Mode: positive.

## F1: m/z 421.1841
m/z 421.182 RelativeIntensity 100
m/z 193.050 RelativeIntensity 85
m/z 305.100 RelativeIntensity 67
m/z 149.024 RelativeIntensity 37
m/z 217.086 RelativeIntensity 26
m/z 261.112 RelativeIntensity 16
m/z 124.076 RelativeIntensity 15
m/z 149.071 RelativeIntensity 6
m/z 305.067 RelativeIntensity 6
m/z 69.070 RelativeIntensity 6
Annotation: Ion formula probably C20H30NaO8+. A better scan would help confirm this. RT = 746 s.
Assigned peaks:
  421.182: C20H30NaO8+ (precursor)
  305.100: C14H18NaO6+
  261.112: C15H17O4+
  217.086: C13H13O3+
  193.050: C10H9O4+
  149.024: C8H5O3+
  69.070: C5H9+

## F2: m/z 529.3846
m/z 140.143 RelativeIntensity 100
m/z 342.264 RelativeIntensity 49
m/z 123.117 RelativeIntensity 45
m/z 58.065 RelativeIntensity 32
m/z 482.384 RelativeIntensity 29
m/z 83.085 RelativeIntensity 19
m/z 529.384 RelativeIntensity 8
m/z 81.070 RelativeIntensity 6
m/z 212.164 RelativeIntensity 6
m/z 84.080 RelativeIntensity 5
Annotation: C28H53N2O7+; most likely C28H52N2O7 as [M+H]+. No structure assigned. RT = 768 s.
Assigned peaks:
  529.384: C28H53N2O7+ (precursor)
  342.264: C19H36NO4+
  212.164: C12H22NO2+
  140.143: C9H18N+
  123.117: C9H15+
  84.080: C5H10N+
  83.085: C6H11+
  81.070: C6H9+
  58.065: C3H8N+

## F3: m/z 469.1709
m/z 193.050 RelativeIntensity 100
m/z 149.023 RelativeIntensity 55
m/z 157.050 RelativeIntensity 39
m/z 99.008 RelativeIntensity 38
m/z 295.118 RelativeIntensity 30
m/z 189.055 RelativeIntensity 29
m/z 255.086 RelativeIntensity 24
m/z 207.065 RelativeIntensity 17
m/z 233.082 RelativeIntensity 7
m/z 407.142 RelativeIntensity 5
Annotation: C22H29O11+; most likely C22H28O11 as [M+H]+. No structure assigned. RT = 734 s.
Assigned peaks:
  295.118: C15H19O6+
  255.086: C12H15O6+
  233.082: C13H13O4+
  207.065: C11H11O4+
  193.050: C10H9O4+
  189.055: C11H9O3+
  157.050: C7H9O4+
  149.023: C8H5O3+
  99.008: C4H3O3+

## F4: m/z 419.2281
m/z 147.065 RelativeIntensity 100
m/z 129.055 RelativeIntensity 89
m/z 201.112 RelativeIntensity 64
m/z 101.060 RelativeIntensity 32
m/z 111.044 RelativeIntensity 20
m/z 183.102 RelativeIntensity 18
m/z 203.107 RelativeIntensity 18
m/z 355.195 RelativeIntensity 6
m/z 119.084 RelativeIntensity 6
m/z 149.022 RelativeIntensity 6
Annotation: [M+H]+ of C20H34O9; best candidate, uncertain: (AA-BD)2 linear, O=C(O)CCCCC(=O)OCCCCOC(=O)CCCCC(=O)OCCCCO. Likely class: Hydroxy acids and derivatives. RT = 718 s.
Chance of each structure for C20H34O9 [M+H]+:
  (AA-BD)2 linear, O=C(O)CCCCC(=O)OCCCCOC(=O)CCCCC(=O)OCCCCO (59%)
  not listed (41%)
Assigned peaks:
  203.107: C13H15O2+
  201.112: C10H17O4+
  183.102: C10H15O3+
  147.065: C6H11O4+
  129.055: C6H9O3+
  111.044: C6H7O2+
  101.060: C5H9O2+

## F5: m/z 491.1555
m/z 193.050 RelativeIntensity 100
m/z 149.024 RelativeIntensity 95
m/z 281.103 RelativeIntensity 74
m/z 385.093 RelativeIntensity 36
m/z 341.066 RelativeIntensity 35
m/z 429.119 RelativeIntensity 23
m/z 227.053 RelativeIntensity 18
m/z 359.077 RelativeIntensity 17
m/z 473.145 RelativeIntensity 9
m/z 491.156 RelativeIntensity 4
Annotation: Tentatively O=C(OCCO)c1ccc(C(=O)OCCOC(=O)c2ccc(C(=O)OCCOCCO)cc2)cc1 or a related isomer (C24H26O11, [M+H]+). RT = 715 s.
Chance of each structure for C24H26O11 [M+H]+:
  O=C(OCCO)c1ccc(C(=O)OCCOC(=O)c2ccc(C(=O)OCCOCCO)cc2)cc1 (24%)
  not listed (76%)
Assigned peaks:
  491.156: C24H27O11+ (precursor)
  473.145: C24H25O10+
  429.119: C22H21O9+
  385.093: C20H17O8+
  359.077: C18H15O8+
  341.066: C18H13O7+
  281.103: C14H17O6+
  193.050: C10H9O4+
  149.024: C8H5O3+

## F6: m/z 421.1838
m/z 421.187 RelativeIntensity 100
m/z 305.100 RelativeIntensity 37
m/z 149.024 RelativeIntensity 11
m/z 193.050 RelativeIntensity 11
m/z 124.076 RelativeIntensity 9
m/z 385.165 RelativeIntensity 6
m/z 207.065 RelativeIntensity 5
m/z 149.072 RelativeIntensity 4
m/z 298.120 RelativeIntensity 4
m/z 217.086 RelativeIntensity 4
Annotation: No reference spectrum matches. Formula: undetermined. Low-mass fragments fit 124.076 C7H10NO+. RT = 739 s

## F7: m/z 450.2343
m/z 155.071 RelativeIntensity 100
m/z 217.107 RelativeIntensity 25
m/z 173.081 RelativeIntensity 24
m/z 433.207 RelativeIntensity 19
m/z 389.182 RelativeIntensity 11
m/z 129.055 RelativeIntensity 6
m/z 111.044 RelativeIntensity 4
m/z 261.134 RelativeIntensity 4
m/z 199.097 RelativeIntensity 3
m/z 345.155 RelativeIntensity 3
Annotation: Likely 1,4,7,14,17,20-hexaoxacyclohexacosane-8,13,21,26-tetrone, O=C1CCCCC(=O)OCCOCCOC(=O)CCCCC(=O)OCCOCCO1 (C20H32O10, [M+NH4]+). Likely class: Carboxylic acids and derivatives. RT = 715 s.
Chance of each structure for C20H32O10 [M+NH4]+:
  1,4,7,14,17,20-hexaoxacyclohexacosane-8,13,21,26-tetrone, O=C1CCCCC(=O)OCCOCCOC(=O)CCCCC(=O)OCCOCCO1 (72%)
  not listed (28%)
Assigned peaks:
  433.207: C20H33O10+
  389.182: C18H29O9+
  217.107: C10H17O5+
  173.081: C8H13O4+
  155.071: C8H11O3+
  129.055: C6H9O3+
  111.044: C6H7O2+

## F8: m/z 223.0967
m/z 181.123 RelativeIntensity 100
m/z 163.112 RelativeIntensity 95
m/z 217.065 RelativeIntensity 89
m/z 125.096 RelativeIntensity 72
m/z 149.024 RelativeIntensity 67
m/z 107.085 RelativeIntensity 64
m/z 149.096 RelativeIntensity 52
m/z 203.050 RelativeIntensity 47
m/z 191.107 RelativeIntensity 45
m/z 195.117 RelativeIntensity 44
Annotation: C12H15O4+; most likely C12H14O4 as [M+H]+. No structure assigned. RT = 745 s

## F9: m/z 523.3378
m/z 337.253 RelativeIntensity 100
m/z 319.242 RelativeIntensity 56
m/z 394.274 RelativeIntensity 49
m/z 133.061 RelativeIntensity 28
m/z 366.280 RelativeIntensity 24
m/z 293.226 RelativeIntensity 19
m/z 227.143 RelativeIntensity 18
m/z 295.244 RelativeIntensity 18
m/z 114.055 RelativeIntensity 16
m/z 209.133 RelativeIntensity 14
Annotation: The ion is C28H47N2O7+. RT = 745 s

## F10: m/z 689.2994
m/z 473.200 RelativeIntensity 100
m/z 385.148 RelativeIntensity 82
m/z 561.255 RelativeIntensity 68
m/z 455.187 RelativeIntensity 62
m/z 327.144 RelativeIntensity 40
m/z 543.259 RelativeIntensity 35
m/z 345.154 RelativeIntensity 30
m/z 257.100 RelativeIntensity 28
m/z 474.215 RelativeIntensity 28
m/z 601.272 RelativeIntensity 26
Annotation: C30H50NaO16+; most likely C30H50O16 as [M+Na]+. No structure assigned. This ion alone may not settle the call. RT = 738 s.
Assigned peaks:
  601.272: C25H45O16+
  561.255: C26H41O13+
  473.200: C20H34NaO11+
  455.187: C20H32NaO10+
  345.154: C16H25O8+
  327.144: C16H23O7+
  257.100: C10H18NaO6+

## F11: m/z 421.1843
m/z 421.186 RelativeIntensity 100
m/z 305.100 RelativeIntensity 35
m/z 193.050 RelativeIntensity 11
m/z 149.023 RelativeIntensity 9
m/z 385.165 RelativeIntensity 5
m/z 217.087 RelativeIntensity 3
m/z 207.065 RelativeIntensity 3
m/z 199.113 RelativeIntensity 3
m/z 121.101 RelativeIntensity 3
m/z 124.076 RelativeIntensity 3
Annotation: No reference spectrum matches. Formula: undetermined. Low-mass fragments fit 124.076 C7H10NO+, 121.101 C9H13+. RT = 738 s

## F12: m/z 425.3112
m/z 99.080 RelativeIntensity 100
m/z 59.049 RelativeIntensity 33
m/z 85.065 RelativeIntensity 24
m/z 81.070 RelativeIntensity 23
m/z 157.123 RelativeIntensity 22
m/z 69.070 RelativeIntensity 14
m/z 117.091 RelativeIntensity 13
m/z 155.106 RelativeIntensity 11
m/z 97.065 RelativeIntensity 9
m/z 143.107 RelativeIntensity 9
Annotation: Tentatively PPG (7), CC(O)COC(C)COC(C)COC(C)COC(C)COC(C)COC(C)CO or a related isomer (C21H44O8, [M+H]+). Likely class: Organooxygen compounds. RT = 723 s.
Chance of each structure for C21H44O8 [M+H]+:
  PPG (7), CC(O)COC(C)COC(C)COC(C)COC(C)COC(C)COC(C)CO (10%)
  not listed (90%)
Assigned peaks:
  157.123: C9H17O2+
  155.106: C9H15O2+
  143.107: C8H15O2+
  117.091: C6H13O2+
  99.080: C6H11O+
  97.065: C6H9O+
  85.065: C5H9O+
  81.070: C6H9+
  69.070: C5H9+
  59.049: C3H7O+

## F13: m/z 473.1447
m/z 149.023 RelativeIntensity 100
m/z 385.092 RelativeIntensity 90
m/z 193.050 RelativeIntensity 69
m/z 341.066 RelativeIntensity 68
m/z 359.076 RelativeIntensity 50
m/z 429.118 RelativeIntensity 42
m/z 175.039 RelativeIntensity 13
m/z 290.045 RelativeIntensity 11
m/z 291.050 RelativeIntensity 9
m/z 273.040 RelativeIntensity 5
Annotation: Tentatively O=C1OCCOCCOC(=O)c2cccc(c2)C(=O)OCCOCCOC(=O)c2cccc1c2 or a related isomer (C24H24O10, [M+H]+). Likely class: Carboxylic acids and derivatives. RT = 717 s.
Chance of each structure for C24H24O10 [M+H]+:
  O=C1OCCOCCOC(=O)c2ccc(cc2)C(=O)OCCOCCOC(=O)c2ccc1cc2 (30%)
  O=C1OCCOCCOC(=O)c2cccc(c2)C(=O)OCCOCCOC(=O)c2cccc1c2 (10%)
  O=C1OCCOCCOC(=O)c2ccccc2C(=O)OCCOCCOC(=O)c2ccccc21 (5%)
  not listed (55%)
Assigned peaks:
  429.118: C22H21O9+
  385.092: C20H17O8+
  359.076: C18H15O8+
  341.066: C18H13O7+
  291.050: C14H11O7+
  273.040: C14H9O6+
  193.050: C10H9O4+
  175.039: C10H7O3+
  149.023: C8H5O3+

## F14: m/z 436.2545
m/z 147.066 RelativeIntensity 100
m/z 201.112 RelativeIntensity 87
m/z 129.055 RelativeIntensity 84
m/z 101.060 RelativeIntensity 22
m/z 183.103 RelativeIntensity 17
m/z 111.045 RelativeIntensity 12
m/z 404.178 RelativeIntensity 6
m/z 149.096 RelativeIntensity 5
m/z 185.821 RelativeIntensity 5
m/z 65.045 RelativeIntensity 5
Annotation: Likely (AA-BD)2 linear, O=C(O)CCCCC(=O)OCCCCOC(=O)CCCCC(=O)OCCCCO (C20H34O9, [M+NH4]+). Likely class: Hydroxy acids and derivatives. RT = 719 s.
Chance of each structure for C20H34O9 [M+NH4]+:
  (AA-BD)2 linear, O=C(O)CCCCC(=O)OCCCCOC(=O)CCCCC(=O)OCCCCO (79%)
  not listed (21%)
Assigned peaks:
  201.112: C10H17O4+
  149.096: C10H13O+
  147.066: C6H11O4+
  129.055: C6H9O3+
  111.045: C6H7O2+
  101.060: C5H9O2+

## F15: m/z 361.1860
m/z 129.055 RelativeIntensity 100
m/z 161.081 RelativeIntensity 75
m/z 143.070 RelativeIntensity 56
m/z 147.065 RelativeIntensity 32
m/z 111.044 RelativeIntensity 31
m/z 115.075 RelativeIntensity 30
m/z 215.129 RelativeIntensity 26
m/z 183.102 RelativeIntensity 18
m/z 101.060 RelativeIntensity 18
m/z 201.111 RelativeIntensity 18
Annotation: C17H29O8+; most likely C17H28O8 as [M+H]+. No structure assigned. RT = 766 s.
Assigned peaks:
  215.129: C11H19O4+
  183.102: C10H15O3+
  161.081: C7H13O4+
  147.065: C6H11O4+
  143.070: C7H11O3+
  129.055: C6H9O3+
  115.075: C6H11O2+
  111.044: C6H7O2+
  101.060: C5H9O2+

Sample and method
Source given for the study: environmental samples
Instrument: Q Exactive
Preparation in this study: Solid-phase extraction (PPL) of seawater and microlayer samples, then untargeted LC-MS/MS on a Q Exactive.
Material: total organic matter
Setting: seaspray mesocosm
Extract: solid-phase extraction (PPL)
Title: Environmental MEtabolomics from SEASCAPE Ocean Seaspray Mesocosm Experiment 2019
